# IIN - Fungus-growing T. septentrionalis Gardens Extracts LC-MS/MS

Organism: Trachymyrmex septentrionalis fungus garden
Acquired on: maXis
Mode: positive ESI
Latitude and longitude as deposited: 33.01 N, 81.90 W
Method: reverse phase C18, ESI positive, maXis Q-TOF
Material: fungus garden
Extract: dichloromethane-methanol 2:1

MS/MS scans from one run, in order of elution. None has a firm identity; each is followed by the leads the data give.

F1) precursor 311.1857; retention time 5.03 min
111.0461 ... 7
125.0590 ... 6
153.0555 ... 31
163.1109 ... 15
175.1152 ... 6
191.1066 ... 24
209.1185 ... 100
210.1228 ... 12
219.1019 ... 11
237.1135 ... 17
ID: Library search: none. No formula scored well.

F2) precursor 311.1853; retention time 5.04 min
97.0673 ... 5
109.0304 ... 6
111.0426 ... 10 <C6H7O2+>
121.1008 ... 6 <C9H13+>
153.0544 ... 20 <C8H9O3+>
181.1238 ... 8
191.1077 ... 18 <C12H15O2+>
209.1173 ... 100 <C12H17O3+>
237.1090 ... 7
261.1509 ... 7
ID: Ion formula probably C17H27O5+. This spectrum alone may not be enough to confirm it.

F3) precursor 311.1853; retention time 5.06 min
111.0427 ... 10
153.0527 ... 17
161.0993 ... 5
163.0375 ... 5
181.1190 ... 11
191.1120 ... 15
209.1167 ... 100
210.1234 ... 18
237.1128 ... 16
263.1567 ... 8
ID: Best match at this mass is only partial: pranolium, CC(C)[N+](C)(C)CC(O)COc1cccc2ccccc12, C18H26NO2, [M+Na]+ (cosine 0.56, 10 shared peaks). No formula scored well.

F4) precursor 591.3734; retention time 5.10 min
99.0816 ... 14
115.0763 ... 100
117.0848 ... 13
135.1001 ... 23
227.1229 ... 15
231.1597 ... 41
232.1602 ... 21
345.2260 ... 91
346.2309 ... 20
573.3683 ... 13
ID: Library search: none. No formula scored well. Fragments with one fitting formula: 135.1001 C6H15O3+, 115.0763 C6H11O2+, 99.0816 C6H11O+.

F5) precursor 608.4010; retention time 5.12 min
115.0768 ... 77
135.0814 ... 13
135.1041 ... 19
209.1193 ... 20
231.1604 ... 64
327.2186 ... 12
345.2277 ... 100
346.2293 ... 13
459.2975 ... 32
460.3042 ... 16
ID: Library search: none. No formula scored well. Fragments with one fitting formula: 135.0814 C9H11O+.

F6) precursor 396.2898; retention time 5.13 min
100.1132 ... 27 <C6H14N+>
147.0817 ... 46 <C10H11O+>
199.0752 ... 14 <C13H11O2+>
223.1172 ... 8
241.1223 ... 100 <C16H17O2+>
242.1315 ... 8
297.1851 ... 89 <C20H25O2+>
298.1892 ... 31
379.3082 ... 19
396.2937 ... 20 <C26H38NO2+ precursor>
ID: Ion formula probably C26H38NO2+.

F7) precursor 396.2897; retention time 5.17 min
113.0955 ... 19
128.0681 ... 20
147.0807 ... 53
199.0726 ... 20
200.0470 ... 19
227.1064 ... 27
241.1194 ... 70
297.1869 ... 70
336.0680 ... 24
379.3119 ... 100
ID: Ion formula C26H38NO2+; adduct and structure open. This scan alone may not settle the call. Much of the strong signal is not assigned to this ion.

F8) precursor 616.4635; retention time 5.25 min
115.0745 ... 14 <C6H11O2+>
117.0903 ... 100 <C6H13O2+>
118.0950 ... 12
135.0809 ... 28 <C9H11O+>
136.0827 ... 13
173.0969 ... 27 <C12H13O+>
175.1325 ... 33 <C9H19O3+>
209.1191 ... 23
233.1714 ... 19
341.1725 ... 13
ID: Ion formula probably C30H66NO11+.

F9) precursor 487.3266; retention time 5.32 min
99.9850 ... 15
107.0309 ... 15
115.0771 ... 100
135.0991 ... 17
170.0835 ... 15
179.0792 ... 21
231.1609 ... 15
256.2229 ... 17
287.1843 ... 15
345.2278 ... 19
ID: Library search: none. No formula scored well.

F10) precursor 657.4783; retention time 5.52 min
117.0913 ... 87 <C6H13O2+>
135.0805 ... 100 <C9H11O+>
146.0990 ... 8
173.0905 ... 11
175.1343 ... 41
209.1174 ... 76 <C12H17O3+>
233.1765 ... 10 <C12H25O4+>
291.2144 ... 9 <C15H31O5+>
488.2399 ... 8
493.2621 ... 23
ID: [M+H]+ of C33H68O12, probably PPG (11), CC(O)COC(C)COC(C)COC(C)COC(C)COC(C)COC(C)COC(C)COC(C)COC(C)COC(C)CO. This scan alone may not settle the call.
Chance of each structure for C33H68O12 [M+H]+: PPG (11), CC(O)COC(C)COC(C)COC(C)COC(C)COC(C)COC(C)COC(C)COC(C)COC(C)COC(C)CO 79%; not listed 21%

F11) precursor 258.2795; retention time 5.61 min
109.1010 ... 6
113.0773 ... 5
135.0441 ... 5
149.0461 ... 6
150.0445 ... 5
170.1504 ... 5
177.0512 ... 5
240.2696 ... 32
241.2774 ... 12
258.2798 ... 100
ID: Ion formula probably C16H36NO+.

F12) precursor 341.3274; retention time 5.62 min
105.0806 ... 5
114.1032 ... 17 <C5H12N3+>
163.1484 ... 4 <C12H19+>
193.1970 ... 5
281.2937 ... 35 <C18H37N2+>
282.2780 ... 100 <C18H36NO+>
283.2825 ... 26
324.2951 ... 18
325.3048 ... 6
341.3272 ... 63 <C19H41N4O+ precursor>
ID: [M+H]+ of C19H40N4O; probably N-[4-(diaminomethylideneamino)butyl]tetradecanamide, CCCCCCCCCCCCCC(=O)NCCCCN=C(N)N or a near isomer.
Chance of each structure for C19H40N4O [M+H]+: N-[4-(diaminomethylideneamino)butyl]tetradecanamide, CCCCCCCCCCCCCC(=O)NCCCCN=C(N)N 43%; 5-(diaminomethylideneamino)-N-tridecylpentanamide, CCCCCCCCCCCCCNC(=O)CCCCN=C(N)N 4%; not listed 53%

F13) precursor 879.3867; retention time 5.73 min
155.0708 ... 100 <C8H11O3+>
156.0808 ... 11
173.0833 ... 26
241.1076 ... 30 <C12H17O5+>
259.1161 ... 16 <C12H19O6+>
327.1627 ... 10 <C13H27O9+>
345.1470 ... 25 <C23H21O3+>
363.1661 ... 9 <C16H27O9+>
437.1975 ... 9 <C26H29O6+>
821.0455 ... 9
ID: Ion formula probably C40H63O21+.
Chance of each structure for C40H62O21 [M+H]+: CC(O)CC(=O)OC(C)CC(=O)OC(C)CC(=O)OC(C)CC(=O)OC(C)CC(=O)OC(C)CC(=O)OC(C)CC(=O)OC(C)CC(=O)OC(C)CC(=O)OC(C)CC(=O)O 31%; not listed 69%

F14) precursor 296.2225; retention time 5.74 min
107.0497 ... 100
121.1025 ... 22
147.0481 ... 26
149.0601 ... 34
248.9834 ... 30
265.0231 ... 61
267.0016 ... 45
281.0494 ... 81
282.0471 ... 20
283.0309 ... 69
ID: Ion formula probably C17H30NO3+. Much of the strong signal is not assigned to this ion.

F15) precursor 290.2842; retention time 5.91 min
110.0587 ... 8
121.0118 ... 13
122.0185 ... 7
137.0071 ... 17
153.0016 ... 7
198.2227 ... 74 <C13H28N+>
199.2260 ... 13
234.1503 ... 7
249.1871 ... 22
290.2841 ... 100 <C20H36N+ precursor>
ID: Ion formula probably C20H36N+.

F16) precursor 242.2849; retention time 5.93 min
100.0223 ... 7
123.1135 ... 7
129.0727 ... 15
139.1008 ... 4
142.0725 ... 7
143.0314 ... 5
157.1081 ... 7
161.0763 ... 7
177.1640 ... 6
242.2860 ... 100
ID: Ion formula probably C16H36N+.

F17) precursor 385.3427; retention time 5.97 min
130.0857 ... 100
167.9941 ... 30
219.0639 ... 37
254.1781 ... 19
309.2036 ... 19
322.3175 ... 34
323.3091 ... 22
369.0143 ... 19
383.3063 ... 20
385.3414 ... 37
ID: Ion formula probably C22H45N2O3+. This scan alone may not settle the call. Much of the strong signal is not assigned to this ion.

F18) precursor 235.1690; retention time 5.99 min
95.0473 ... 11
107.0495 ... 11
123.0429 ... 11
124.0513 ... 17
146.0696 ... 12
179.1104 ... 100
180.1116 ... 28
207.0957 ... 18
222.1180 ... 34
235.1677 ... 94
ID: Ion formula probably C15H23O2+. Much of the strong signal is not assigned to this ion.

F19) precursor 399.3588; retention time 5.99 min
109.1005 ... 3
239.2368 ... 3
296.2943 ... 100 <C19H38NO+>
297.2971 ... 23
298.3033 ... 2
338.3152 ... 4
379.3125 ... 31
380.3158 ... 5
397.3242 ... 3
ID: [M+H]+ of C23H46N2O3; probably pendecamaine, CCCCCCCCCCCCCCCC(=O)NCCC[N+](C)(C)CC(=O)[O-] or a near isomer.
Chance of each structure for C23H46N2O3 [M+H]+: pendecamaine, CCCCCCCCCCCCCCCC(=O)NCCC[N+](C)(C)CC(=O)[O-] 78%; not listed 22%

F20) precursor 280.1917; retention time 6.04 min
109.1064 ... 7
150.0927 ... 12
167.0882 ... 15
177.0679 ... 6
179.0866 ... 8
194.0822 ... 10 <C10H12NO3+>
195.0835 ... 29
224.1275 ... 100 <C12H18NO3+>
225.1342 ... 13
280.1923 ... 51 <C16H26NO3+ precursor>
ID: C16H26NO3+; most likely C16H25NO3 as [M+H]+. No structure assigned.
Chance of each structure for C16H25NO3 [M+H]+: Axomadol, COc1cccc(C2(O)CC(O)CCC2CN(C)C)c1 42%; not listed 58%

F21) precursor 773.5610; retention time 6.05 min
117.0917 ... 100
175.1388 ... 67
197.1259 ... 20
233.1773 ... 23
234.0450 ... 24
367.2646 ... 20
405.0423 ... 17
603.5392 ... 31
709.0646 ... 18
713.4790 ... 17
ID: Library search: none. No formula scored well. Fragments with one fitting formula: 117.0917 C6H13O2+.

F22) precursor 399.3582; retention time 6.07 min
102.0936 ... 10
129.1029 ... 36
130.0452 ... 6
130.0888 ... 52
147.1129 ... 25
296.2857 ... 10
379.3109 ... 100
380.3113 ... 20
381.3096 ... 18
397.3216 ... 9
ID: Ion formula probably C23H47N2O3+. This scan alone may not settle the call. Much of the strong signal is not assigned to this ion.

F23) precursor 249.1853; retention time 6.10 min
107.0808 ... 6
121.0689 ... 8
137.0589 ... 39 <C8H9O2+>
141.0682 ... 5
178.1005 ... 5
193.1224 ... 100 <C12H17O2+>
194.1274 ... 12
205.0931 ... 5
219.1261 ... 5
249.1854 ... 40 <C16H25O2+ precursor>
ID: Ion formula probably C16H25O2+. This scan alone may not settle the call.

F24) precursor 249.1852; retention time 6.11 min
137.0598 ... 23 <C8H9O2+>
138.0661 ... 4
146.0779 ... 4
149.0225 ... 3
175.1313 ... 3
181.1011 ... 3
193.1231 ... 100 <C12H17O2+>
194.1251 ... 15
207.0770 ... 4
249.1850 ... 28 <C16H25O2+ precursor>
ID: Ion formula probably C16H25O2+. This scan alone may not settle the call.

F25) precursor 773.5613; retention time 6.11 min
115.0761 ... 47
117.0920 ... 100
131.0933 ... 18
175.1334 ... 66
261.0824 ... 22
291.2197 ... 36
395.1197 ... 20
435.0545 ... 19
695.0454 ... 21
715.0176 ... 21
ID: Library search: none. No formula scored well. Fragments with one fitting formula: 117.0920 C6H13O2+, 115.0761 C6H11O2+.

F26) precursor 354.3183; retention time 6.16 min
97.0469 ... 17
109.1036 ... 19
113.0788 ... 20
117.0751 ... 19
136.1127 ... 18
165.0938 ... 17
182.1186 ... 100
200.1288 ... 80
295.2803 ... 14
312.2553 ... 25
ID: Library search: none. No formula scored well. Fragments with one fitting formula: 136.1127 C9H14N+.

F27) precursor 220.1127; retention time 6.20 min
115.0531 ... 35 <C9H7+>
128.0632 ... 100
142.0661 ... 27 <C10H8N+>
143.0731 ... 53
161.0989 ... 35
178.0819 ... 15
203.0831 ... 16
204.0833 ... 20
205.0813 ... 27
220.1102 ... 88 <C16H14N+ precursor>
ID: Tentatively N-Phenyl-1-naphthylamine, c1ccc(Nc2cccc3ccccc23)cc1 (C16H13N, [M+H]+).
Chance of each structure for C16H13N [M+H]+: N-Phenyl-1-naphthylamine, c1ccc(Nc2cccc3ccccc23)cc1 56%; N-Phenyl-2-naphthylamine, c1ccc(Nc2ccc3ccccc3c2)cc1 35%; not listed 9%

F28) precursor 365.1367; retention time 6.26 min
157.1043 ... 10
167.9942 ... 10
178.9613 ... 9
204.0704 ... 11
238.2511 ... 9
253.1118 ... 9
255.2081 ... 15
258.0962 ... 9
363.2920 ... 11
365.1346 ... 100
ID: Ion formula C20H22NaO5+; adduct and structure open. Another ion of the same compound would help confirm this.

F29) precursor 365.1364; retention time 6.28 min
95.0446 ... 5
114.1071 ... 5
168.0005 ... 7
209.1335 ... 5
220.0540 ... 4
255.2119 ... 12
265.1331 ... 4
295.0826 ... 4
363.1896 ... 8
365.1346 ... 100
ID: Ion formula C20H22NaO5+; adduct and structure open. Another ion of the same compound would help confirm this.

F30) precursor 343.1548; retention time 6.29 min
105.0332 ... 100 <C7H5O+>
106.0360 ... 11
163.0754 ... 69 <C10H11O2+>
164.0791 ... 11
171.1177 ... 4
185.0416 ... 6
219.1752 ... 5
307.2477 ... 4
328.0120 ... 15
329.0126 ... 4
ID: [M+H]+ of C20H22O5; probably Di(propylene glycol) dibenzoate, CC(COCC(C)OC(=O)c1ccccc1)OC(=O)c1ccccc1 or a near isomer.
Chance of each structure for C20H22O5 [M+H]+: Di(propylene glycol) dibenzoate, CC(COCC(C)OC(=O)c1ccccc1)OC(=O)c1ccccc1 43%; 2-(2-benzoyloxypropoxy)propyl benzoate, CC(COC(=O)c1ccccc1)OCC(C)OC(=O)c1ccccc1 10%; 3-(3-benzoyloxypropoxy)propyl benzoate, O=C(OCCCOCCCOC(=O)c1ccccc1)c1ccccc1 9%; 3-(2-benzoyloxypropoxy)propyl benzoate, CC(COCCCOC(=O)c1ccccc1)OC(=O)c1ccccc1 4%; not listed 34%

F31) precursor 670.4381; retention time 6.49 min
159.1151 ... 39
256.1273 ... 64 <C11H18N3O4+>
266.2145 ... 100
284.2245 ... 46
325.2509 ... 59
335.2353 ... 99
353.2451 ... 54
404.2546 ... 72 <C22H34N3O4+>
422.2658 ... 78 <C22H36N3O5+>
440.2729 ... 36
ID: Ion formula C33H60N5O9+; adduct and structure open.

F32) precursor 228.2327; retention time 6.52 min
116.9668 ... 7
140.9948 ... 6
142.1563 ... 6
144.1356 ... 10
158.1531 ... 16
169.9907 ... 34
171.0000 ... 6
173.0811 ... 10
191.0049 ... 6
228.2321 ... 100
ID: Ion formula probably C14H30NO+. This scan alone may not settle the call.

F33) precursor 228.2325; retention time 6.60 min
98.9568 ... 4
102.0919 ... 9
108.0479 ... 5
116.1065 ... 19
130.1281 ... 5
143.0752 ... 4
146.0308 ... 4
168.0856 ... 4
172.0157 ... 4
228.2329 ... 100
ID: C14H30NO+; most likely C14H29NO as [M+H]+. No structure assigned.

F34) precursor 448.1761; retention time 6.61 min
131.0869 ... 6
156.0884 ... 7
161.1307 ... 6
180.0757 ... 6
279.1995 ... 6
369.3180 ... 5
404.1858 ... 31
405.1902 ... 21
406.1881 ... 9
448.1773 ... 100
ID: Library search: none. No formula scored well. Precursor loses CO2 to 404.1858.
